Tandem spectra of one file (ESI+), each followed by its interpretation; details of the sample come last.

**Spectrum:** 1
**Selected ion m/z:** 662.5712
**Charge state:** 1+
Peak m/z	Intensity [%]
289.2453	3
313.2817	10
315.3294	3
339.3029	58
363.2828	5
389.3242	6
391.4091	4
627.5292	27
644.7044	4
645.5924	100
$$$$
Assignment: Tentative composition C41H76NO5+. This scan alone may not settle the call. Some main peaks are unassigned, so the spectrum may be mixed. RT = 1393 s

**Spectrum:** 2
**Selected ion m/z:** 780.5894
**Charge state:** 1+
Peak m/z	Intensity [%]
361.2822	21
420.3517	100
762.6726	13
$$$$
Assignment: Tentative composition C45H83NO7P+. This scan alone may not settle the call. Confidence 0.80. RT = 1395 s

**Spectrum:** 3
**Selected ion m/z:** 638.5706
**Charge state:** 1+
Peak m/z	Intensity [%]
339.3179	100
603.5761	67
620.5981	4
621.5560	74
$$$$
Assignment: Tentative composition C39H76NO5+. This scan alone may not settle the call. Some main peaks are unassigned, so the spectrum may be mixed. RT = 1409 s

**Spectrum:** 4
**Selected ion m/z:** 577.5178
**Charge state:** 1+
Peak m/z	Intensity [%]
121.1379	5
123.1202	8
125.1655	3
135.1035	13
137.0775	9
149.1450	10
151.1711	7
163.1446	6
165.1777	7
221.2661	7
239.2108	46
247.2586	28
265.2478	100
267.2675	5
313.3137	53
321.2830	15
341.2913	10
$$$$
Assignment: Tentative composition C37H69O4+. This scan alone may not settle the call. Some main peaks are unassigned, so the spectrum may be mixed. RT = 1411 s

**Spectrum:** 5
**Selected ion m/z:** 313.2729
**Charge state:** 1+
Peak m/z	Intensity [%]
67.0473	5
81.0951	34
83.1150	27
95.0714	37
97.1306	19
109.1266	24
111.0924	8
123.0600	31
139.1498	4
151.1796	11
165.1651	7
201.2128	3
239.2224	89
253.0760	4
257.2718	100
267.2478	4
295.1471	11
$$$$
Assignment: Tentative composition C19H37O3+. This scan alone may not settle the call. Some main peaks are unassigned, so the spectrum may be mixed. RT = 1412 s

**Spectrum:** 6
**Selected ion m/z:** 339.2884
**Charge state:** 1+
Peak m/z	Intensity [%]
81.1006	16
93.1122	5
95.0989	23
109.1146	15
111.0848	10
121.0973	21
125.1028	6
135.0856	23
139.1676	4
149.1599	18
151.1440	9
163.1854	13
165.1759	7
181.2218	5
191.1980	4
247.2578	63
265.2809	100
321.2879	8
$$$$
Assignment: Tentative composition C21H39O3+. This scan alone may not settle the call. Some main peaks are unassigned, so the spectrum may be mixed. RT = 1413 s

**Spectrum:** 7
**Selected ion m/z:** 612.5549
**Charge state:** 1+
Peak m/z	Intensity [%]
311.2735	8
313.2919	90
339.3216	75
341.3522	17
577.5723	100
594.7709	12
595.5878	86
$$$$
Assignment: Tentative composition C37H74NO5+. This scan alone may not settle the call. Some main peaks are unassigned, so the spectrum may be mixed. RT = 1413 s

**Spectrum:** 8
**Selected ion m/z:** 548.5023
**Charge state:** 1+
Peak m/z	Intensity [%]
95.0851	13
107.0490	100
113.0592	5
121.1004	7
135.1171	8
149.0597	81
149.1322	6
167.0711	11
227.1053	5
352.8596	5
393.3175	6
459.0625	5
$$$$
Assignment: [M+NH4]+ of C35H62O3; a weak lead is Irganox 1076, CCCCCCCCCCCCCCCCCCOC(=O)CCc1cc(C(C)(C)C)c(O)c(C(C)(C)C)c1 or something close to it. Confidence 0.53. RT = 1414 s.
Chance of each structure for C35H62O3 [M+NH4]+: 0.53 Irganox 1076, CCCCCCCCCCCCCCCCCCOC(=O)CCc1cc(C(C)(C)C)c(O)c(C(C)(C)C)c1; 0.05 CCCCCCCCCCCC(CCCCCC)OC(=O)CCc1cc(C(C)(C)C)c(O)c(C(C)(C)C)c1; 0.04 CCCCCCCCCCCCCCC(CCC)OC(=O)CCc1cc(C(C)(C)C)c(O)c(C(C)(C)C)c1; 0.03 octadecyl 3-(2,5-ditert-butyl-4-hydroxyphenyl)propanoate, CCCCCCCCCCCCCCCCCCOC(=O)CCc1cc(C(C)(C)C)c(O)cc1C(C)(C)C; 0.03 octadecyl 3-(2,6-ditert-butyl-4-hydroxyphenyl)propanoate, CCCCCCCCCCCCCCCCCCOC(=O)CCc1c(C(C)(C)C)cc(O)cc1C(C)(C)C; 0.32 not listed
Peak formulas, by exact mass: 95.0851 C7H11+; 107.0490 C7H7O+; 113.0592 C6H9O2+; 121.1004 C9H13+; 135.1171 C10H15+; 149.0597 C9H9O2+; 149.1322 C11H17+; 167.0711 C9H11O3+

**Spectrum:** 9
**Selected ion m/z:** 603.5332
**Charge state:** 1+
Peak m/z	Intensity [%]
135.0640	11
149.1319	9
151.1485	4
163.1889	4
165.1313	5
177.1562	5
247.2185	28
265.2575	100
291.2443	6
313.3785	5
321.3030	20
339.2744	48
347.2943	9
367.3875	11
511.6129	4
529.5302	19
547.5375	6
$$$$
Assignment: Tentative composition C39H71O4+. Some main peaks are unassigned, so the spectrum may be mixed. RT = 1415 s

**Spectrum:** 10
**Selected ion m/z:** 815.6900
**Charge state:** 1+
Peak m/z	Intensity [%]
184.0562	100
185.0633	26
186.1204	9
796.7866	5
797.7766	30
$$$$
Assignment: Tentative composition C47H94N2O6P+. What was isolated is the M+2 isotope of that ion. RT = 1416 s

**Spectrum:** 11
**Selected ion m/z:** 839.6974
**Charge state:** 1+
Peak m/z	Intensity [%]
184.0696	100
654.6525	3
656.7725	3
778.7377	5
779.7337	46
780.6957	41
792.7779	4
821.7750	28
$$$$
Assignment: Tentative composition C49H96N2O6P+. This scan alone may not settle the call. RT = 1417 s

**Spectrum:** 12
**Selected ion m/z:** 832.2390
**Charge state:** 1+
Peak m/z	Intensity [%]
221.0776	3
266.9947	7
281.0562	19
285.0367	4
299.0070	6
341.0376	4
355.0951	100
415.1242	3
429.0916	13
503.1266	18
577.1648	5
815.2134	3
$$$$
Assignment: Reads as siloxane background ion. This scan alone may not settle the call. Confidence 0.93. RT = 1421 s

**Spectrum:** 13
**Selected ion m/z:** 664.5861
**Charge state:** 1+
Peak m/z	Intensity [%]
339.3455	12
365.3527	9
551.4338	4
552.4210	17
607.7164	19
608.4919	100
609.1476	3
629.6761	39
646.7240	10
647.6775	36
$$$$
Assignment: Tentative composition C41H78NO5+. This scan alone may not settle the call. Some main peaks are unassigned, so the spectrum may be mixed. RT = 1424 s

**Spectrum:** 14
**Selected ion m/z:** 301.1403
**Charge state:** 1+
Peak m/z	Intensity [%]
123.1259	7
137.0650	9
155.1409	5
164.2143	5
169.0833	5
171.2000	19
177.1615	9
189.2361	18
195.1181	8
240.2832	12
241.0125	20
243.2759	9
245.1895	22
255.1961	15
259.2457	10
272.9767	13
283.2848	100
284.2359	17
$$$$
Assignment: Tentative composition C16H22NaO4+. This scan alone may not settle the call. Some main peaks are unassigned, so the spectrum may be mixed. RT = 1430 s

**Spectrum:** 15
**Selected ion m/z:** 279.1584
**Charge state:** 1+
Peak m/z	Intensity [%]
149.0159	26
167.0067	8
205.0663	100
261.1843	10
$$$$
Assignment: Composition C16H23O4+; not identified further. This scan alone may not settle the call. Some main peaks are unassigned, so the spectrum may be mixed. RT = 1433 s

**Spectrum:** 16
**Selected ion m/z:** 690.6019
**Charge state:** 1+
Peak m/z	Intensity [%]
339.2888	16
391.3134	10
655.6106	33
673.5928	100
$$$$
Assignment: Tentative composition C43H80NO5+. Some main peaks are unassigned, so the spectrum may be mixed. RT = 1442 s

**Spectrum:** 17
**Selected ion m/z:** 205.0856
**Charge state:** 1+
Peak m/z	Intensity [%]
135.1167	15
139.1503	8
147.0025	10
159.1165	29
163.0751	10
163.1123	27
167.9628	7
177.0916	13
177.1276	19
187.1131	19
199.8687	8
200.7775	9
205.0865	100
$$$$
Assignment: Composition C12H13O3+; not identified further. This scan alone may not settle the call. RT = 1442 s

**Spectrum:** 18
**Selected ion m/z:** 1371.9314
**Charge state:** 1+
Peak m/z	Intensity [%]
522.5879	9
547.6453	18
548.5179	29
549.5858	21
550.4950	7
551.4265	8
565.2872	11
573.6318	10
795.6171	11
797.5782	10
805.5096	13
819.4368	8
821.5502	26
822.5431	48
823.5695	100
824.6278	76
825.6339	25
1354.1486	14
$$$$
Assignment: Tentative composition C75H137O17P2+. Another ion of the same compound would help confirm this. Some main peaks are unassigned, so the spectrum may be mixed. RT = 1446 s

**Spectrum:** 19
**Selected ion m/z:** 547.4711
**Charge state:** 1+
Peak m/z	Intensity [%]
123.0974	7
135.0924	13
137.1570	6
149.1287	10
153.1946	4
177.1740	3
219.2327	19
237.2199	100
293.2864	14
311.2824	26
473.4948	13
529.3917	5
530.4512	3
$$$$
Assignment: Tentative composition C35H63O4+. RT = 1448 s

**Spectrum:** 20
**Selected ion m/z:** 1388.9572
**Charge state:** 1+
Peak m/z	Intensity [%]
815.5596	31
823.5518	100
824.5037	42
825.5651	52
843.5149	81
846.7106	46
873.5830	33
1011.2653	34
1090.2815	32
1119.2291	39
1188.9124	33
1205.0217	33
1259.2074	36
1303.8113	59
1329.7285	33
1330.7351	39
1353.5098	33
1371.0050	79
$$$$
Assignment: Tentative composition C75H140NO17P2+. Another ion of the same compound would help confirm this. RT = 1449 s

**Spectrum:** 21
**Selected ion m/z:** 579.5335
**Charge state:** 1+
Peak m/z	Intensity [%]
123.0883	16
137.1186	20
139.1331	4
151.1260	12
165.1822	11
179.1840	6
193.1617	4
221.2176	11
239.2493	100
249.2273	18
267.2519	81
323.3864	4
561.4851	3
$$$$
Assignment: Composition C37H71O4+; not identified further. This scan alone may not settle the call. RT = 1460 s

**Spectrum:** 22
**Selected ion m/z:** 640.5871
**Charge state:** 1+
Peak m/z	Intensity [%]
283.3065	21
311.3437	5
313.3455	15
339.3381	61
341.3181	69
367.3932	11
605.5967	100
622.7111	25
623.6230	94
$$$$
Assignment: Tentative composition C39H78NO5+. Some main peaks are unassigned, so the spectrum may be mixed. RT = 1464 s

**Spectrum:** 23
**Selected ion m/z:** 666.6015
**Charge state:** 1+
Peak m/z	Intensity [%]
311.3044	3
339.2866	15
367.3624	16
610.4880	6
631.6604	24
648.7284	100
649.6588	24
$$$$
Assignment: Tentative composition C41H80NO5+. Some main peaks are unassigned, so the spectrum may be mixed. RT = 1469 s

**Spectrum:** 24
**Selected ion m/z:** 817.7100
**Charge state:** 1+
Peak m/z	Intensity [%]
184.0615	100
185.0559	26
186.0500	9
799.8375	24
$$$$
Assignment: Tentative composition C47H98N2O6P+. This scan alone may not settle the call. RT = 1470 s

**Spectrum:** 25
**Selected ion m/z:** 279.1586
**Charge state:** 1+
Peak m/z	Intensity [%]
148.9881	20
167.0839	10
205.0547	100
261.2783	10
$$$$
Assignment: Composition C16H23O4+; not identified further. This scan alone may not settle the call. Some main peaks are unassigned, so the spectrum may be mixed. RT = 1471 s

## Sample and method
Organism or sample type: Homo sapiens
Mass spectrometer: LTQ Orbitrap Velos
Sample metadata: material: hepatocarcinoma cell line cells; time: 24 h; method: lipidomics LC-MS/MS positive mode, LTQ Orbitrap Velos; treatment: Ebola virus infection; extract: chloroform/methanol lipid phase (MPLEx)
Data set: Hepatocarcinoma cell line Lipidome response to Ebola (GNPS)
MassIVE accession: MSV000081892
